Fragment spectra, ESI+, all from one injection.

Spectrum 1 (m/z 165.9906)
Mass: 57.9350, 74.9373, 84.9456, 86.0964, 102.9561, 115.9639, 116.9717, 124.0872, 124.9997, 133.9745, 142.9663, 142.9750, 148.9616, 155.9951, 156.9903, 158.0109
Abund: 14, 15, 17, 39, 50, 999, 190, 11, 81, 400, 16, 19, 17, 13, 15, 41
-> Likely inorganic or metal-containing ion. Confidence 0.80. tR 899 s.

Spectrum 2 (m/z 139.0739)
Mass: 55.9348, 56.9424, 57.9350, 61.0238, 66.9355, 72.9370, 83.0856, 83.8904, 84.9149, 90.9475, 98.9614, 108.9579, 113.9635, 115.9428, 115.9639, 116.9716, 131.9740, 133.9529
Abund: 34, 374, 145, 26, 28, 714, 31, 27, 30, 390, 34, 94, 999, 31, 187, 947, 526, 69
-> Likely inorganic or metal-containing ion. Confidence 0.80. tR 901 s.

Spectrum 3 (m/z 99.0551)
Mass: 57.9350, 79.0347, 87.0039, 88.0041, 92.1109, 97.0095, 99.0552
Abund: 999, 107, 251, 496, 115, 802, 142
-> Tentative composition C4H7N2O+. Much of the strong signal is not assigned to this ion. tR 900 s.

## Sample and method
Sample origin: Homo sapiens
This injection: method: LC-MS/MS positive, data-dependent MS2 setting IE2; material: meconium
Title: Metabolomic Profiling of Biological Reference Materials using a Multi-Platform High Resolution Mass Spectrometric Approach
Keywords: Metabolomics, Biofluid
MassIVE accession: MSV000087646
